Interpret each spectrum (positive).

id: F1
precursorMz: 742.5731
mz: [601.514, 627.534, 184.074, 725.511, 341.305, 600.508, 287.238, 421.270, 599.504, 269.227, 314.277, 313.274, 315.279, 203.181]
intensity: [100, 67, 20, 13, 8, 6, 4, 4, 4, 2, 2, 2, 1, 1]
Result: Ranked ion formulas (unconfirmed): C42H81NO7P+ (score 0.81, explains 89%). Top candidate: [M+H]+ of C42H80NO7P. Under C42H81NO7P+: main product ions: 627.534 C41H71O4+, 599.504 C39H67O4+, 421.270 C21H42O6P+, 341.305 C21H41O3+, 287.238 C20H31O+, 184.074 C5H15NO4P+. Retention time: 6.3 min.

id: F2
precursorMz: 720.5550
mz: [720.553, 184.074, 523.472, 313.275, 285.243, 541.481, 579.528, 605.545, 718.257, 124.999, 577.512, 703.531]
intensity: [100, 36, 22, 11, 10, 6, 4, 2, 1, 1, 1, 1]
assignment: ["C39H79NO8P+ precursor", "C5H15NO4P+", "C33H63O4+", "C19H37O3+", "C17H33O3+", "C33H65O5+", null, null, null, null, null, null]
Result: Ion formula probably C39H79NO8P+. A better scan would help confirm this. (p = 0.82). Retention time: 6.3 min.

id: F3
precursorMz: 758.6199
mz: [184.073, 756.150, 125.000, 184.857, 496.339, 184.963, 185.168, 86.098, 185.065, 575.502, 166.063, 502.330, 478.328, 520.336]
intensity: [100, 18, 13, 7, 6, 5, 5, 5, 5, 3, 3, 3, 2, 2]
assignment: [null, null, "C2H6O4P+", null, null, null, null, null, null, null, null, null, null, null]
Result: Ion C42H85N3O6P+, likely [M+NH4]+ of C42H81N2O6P; structure open. (p = 0.81). Retention time: 6.3 min.

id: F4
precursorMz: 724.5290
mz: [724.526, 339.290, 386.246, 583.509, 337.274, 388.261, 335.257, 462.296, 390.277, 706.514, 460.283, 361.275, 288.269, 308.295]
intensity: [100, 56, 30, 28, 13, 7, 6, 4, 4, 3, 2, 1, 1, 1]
assignment: ["C41H75NO7P+ precursor", "C21H39O3+", "C20H37NO4P+", "C39H67O3+", "C21H37O3+", "C20H39NO4P+", "C21H35O3+", null, "C20H41NO4P+", null, null, null, null, null]
Result: A weak lead: PE O-36:5, C41H74NO7P, [M+H]+. (p = 0.64). Retention time: 6.4 min.

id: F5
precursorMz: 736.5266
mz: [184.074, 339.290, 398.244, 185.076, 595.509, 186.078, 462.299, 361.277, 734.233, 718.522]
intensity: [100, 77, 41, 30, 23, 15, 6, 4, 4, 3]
assignment: ["C5H15NO4P+", "C21H39O3+", null, null, null, null, "C23H45NO6P+", null, null, null]
Result: Ion formula probably C42H75NO7P+. (p = 0.78). Retention time: 6.5 min.

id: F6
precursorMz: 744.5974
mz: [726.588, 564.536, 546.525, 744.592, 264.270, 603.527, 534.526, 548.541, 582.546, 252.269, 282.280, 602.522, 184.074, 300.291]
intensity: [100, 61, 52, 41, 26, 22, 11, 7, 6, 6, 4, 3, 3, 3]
assignment: ["C42H80NO8+ (H2O lost)", "C36H70NO3+", "C36H68NO2+", "C42H82NO9+ precursor", "C18H34N+", null, "C35H68NO2+", "C36H70NO2+", "C36H72NO4+", "C17H34N+", "C18H36NO+", null, null, null]
Result: A weak lead: HexCer 36:1;O3, C42H81NO9, [M+H]+. (p = 0.54). Retention time: 6.5 min.

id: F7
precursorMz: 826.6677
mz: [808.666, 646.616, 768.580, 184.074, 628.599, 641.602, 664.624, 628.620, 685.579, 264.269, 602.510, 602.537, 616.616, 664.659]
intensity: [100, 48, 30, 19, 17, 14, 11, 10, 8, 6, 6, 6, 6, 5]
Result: Ion formula probably C48H93NO7P+. Retention time: 6.5 min.

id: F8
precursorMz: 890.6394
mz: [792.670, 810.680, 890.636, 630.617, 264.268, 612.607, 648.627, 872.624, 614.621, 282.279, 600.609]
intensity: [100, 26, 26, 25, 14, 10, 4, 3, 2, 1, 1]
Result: Ion formula C48H92NO11S+; adduct and structure open. Retention time: 6.6 min.

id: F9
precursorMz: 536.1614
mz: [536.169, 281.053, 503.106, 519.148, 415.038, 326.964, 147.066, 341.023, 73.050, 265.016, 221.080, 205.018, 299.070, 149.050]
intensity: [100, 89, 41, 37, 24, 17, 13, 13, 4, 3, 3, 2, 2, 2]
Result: Reads as siloxane background ion. (p = 0.95). Retention time: 6.9 min.

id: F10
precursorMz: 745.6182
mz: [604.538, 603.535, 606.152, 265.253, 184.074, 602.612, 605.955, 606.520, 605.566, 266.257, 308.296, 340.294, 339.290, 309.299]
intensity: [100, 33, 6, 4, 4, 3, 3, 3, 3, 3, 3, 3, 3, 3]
assignment: [null, null, null, "C18H33O+", null, null, null, null, null, null, null, null, null, null]
Result: A weak lead: PE-Cer 40:1;O2, C42H85N2O6P, [M+H]+. (p = 0.57). Retention time: 6.9 min.

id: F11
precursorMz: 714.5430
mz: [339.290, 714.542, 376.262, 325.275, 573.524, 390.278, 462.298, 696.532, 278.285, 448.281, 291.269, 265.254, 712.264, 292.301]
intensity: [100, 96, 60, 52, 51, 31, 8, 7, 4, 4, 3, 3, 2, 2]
assignment: ["C21H39O3+", "C40H77NO7P+ precursor", "C19H39NO4P+", "C20H37O3+", "C38H69O3+", "C20H41NO4P+", "C23H45NO6P+", "C40H75NO6P+ (H2O lost)", "C19H36N+", null, null, null, null, null]
Result: Ion formula probably C40H77NO7P+. Retention time: 6.9 min.

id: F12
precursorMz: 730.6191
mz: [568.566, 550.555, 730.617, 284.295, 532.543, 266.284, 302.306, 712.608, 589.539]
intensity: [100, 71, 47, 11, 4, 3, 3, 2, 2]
assignment: ["C36H74NO3+", "C36H72NO2+", "C42H84NO8+ precursor", "C18H38NO+", null, null, null, null, null]
Result: Probably HexCer 36:0;O2, C42H83NO8, as [M+H]+. (p = 0.81). Retention time: 7.0 min.

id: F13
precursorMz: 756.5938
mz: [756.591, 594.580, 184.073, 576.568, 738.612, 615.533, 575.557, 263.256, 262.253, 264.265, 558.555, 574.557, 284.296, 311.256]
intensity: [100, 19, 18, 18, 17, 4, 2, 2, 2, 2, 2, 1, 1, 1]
assignment: ["C43H83NO7P+ precursor", "C38H76NO3+", "C5H15NO4P+", null, null, "C40H71O4+", null, null, "C18H32N+", null, null, "C38H72NO2+", "C18H38NO+", null]
Result: Ion formula probably C43H83NO7P+. (p = 0.54). Retention time: 7.0 min.

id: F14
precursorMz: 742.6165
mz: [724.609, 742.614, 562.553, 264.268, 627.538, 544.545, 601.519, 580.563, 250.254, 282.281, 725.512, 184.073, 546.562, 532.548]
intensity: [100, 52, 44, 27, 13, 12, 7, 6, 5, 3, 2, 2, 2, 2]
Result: Neutral losses: H2O to 724.609, C6H12O6 to 562.553. Retention time: 7.0 min.

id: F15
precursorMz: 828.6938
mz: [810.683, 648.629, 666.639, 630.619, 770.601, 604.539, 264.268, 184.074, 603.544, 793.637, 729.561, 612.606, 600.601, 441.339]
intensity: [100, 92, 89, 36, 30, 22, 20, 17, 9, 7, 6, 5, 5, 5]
assignment: ["C48H92NO8+ (H2O lost)", "C42H82NO3+", "C42H84NO4+", "C42H80NO2+", null, null, "C18H34N+", "C9H12O4+•", null, null, null, null, null, "C29H45O3+"]
Result: A weak lead: HexCer 42:1;O3, C48H93NO9, [M+H]+. (p = 0.52). Retention time: 7.1 min.

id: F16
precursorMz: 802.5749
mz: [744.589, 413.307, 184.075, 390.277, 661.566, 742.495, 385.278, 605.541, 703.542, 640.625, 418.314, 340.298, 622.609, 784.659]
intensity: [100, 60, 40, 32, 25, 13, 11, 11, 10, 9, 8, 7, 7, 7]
assignment: [null, "C27H41O3+", "C5H15NO4P+", "C20H41NO4P+", null, "C44H71O7P+•", "C28H35N+•", null, "C43H76O5P+ (C4H5NO2 lost)", null, "C29H40NO+", null, null, null]
Result: Ion formula C47H81NO7P+; adduct and structure open. (p = 0.98). Retention time: 7.1 min.

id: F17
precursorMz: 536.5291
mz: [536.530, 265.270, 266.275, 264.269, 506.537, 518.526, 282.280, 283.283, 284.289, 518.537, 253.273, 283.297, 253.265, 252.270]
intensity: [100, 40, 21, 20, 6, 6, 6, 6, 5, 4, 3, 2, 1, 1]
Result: Ion formula probably C35H68NO2+. What was isolated is the M+2 isotope of that ion. Retention time: 7.1 min.

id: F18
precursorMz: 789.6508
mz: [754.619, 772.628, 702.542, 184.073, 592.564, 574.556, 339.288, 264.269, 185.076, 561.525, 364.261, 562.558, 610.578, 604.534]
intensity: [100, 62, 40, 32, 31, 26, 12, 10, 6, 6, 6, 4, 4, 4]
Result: Neutral losses: NH3 to 772.628, H2O + NH3 to 754.619. Retention time: 7.1 min.

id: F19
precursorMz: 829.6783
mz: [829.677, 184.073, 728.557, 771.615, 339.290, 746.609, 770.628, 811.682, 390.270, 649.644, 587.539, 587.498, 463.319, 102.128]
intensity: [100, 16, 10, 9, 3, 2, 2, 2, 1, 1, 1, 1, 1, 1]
assignment: ["C47H94N2O7P+ precursor", "C9H12O4+•", "C41H79NO7P+", null, "C21H39O3+", "C42H85NO7P+ (C5H9N lost)", null, null, null, null, null, null, "C24H48O6P+", "C6H16N+"]
Result: Ion formula probably C47H94N2O7P+. (p = 0.74). Retention time: 7.1 min.

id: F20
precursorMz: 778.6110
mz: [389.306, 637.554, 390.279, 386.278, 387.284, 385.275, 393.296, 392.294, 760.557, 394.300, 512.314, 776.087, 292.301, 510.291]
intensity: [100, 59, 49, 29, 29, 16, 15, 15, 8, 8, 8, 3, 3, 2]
assignment: ["C25H41O3+", null, null, null, null, null, null, null, null, null, null, null, null, null]
Result: Probably HexCer 38:1;O2, C44H85NO8, as [M+Na]+. Another ion of the same compound would help confirm this. (p = 0.81). Retention time: 7.2 min.

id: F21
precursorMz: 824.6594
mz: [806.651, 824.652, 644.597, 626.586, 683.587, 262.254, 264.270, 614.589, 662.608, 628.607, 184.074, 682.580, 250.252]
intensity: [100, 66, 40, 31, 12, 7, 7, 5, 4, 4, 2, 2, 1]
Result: Neutral losses: H2O to 806.651, C6H12O6 to 644.597. Retention time: 7.4 min.

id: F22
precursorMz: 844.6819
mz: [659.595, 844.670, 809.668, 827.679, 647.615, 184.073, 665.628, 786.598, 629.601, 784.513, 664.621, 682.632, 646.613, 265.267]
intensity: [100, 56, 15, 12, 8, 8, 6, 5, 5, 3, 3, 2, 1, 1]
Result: Ion formula C48H94NO10+; adduct and structure open. A better scan would help confirm this. Retention time: 7.5 min.

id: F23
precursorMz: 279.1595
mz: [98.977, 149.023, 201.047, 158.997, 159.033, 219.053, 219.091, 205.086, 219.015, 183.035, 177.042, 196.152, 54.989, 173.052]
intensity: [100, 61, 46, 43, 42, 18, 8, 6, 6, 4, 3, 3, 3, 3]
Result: Probably not a sample metabolite as such: calcium adduct ion, CaC10H27N2O4+. (p = 0.73). Retention time: 7.5 min.

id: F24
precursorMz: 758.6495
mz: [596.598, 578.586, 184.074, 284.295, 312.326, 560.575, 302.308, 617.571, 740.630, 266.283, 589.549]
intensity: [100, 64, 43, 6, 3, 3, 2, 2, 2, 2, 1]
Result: Neutral losses: C6H10O5 to 596.598, C6H12O6 to 578.586. Retention time: 7.6 min.

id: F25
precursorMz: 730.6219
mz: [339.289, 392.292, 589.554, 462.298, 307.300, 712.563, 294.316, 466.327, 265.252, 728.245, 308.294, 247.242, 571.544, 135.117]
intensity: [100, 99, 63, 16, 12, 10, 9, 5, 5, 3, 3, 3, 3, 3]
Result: Ranked ion formulas (unconfirmed): C42H84NO8+ (score 0.21, explains 77%). Retention time: 7.6 min.

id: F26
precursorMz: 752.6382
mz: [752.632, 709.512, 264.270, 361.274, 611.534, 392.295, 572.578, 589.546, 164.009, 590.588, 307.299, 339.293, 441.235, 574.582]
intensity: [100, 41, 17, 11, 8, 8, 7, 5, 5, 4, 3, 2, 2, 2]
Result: Ion formula C45H86NO7+; adduct and structure open. Another ion of the same compound would help confirm this. Retention time: 7.6 min.

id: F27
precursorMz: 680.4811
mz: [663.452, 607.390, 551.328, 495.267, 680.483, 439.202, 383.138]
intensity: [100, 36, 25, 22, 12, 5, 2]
assignment: ["C42H64O4P+ (NH3 lost)", "C38H56O4P+ (C4H11N lost)", "C34H48O4P+", "C30H40O4P+", "C42H67NO4P+ precursor", null, null]
Result: Likely Tris(2,4-di-tert-butylphenyl)phosphate, CC(C)(C)c1ccc(OP(=O)(Oc2ccc(C(C)(C)C)cc2C(C)(C)C)Oc2ccc(C(C)(C)C)cc2C(C)(C)C)c(C(C)(C)C)c1 or a close isomer (C42H63O4P, [M+NH4]+). (p = 0.78). Retention time: 7.6 min.
Chance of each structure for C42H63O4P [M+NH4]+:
- Tris(2,4-di-tert-butylphenyl)phosphate, CC(C)(C)c1ccc(OP(=O)(Oc2ccc(C(C)(C)C)cc2C(C)(C)C)Oc2ccc(C(C)(C)C)cc2C(C)(C)C)c(C(C)(C)C)c1, p=0.36
- tris(3,5-ditert-butylphenyl) phosphate, CC(C)(C)c1cc(OP(=O)(Oc2cc(C(C)(C)C)cc(C(C)(C)C)c2)Oc2cc(C(C)(C)C)cc(C(C)(C)C)c2)cc(C(C)(C)C)c1, p=0.04
- other, p=0.60

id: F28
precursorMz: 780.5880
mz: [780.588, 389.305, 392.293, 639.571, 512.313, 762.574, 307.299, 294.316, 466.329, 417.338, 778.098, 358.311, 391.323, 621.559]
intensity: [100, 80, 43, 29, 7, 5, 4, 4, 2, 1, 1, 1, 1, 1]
assignment: ["C45H83NO7P+ precursor", "C25H41O3+", "C20H43NO4P+", "C43H75O3+", "C27H47NO6P+", null, "C21H39O+", "C20H40N+", null, null, null, null, null, null]
Result: A weak lead: PE O-40:5, C45H82NO7P, [M+H]+. (p = 0.52). Retention time: 7.6 min.

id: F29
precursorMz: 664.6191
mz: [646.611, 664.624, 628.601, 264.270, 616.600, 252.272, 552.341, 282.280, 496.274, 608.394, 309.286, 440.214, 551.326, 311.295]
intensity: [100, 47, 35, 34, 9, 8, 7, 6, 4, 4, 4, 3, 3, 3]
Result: Neutral losses: H2O to 646.611, 2 H2O to 628.601. Retention time: 7.7 min.

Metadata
Species: Mus musculus
Material: sciatic nerve
Enos background: +/+
Genotype: db/m
Health: control
Project: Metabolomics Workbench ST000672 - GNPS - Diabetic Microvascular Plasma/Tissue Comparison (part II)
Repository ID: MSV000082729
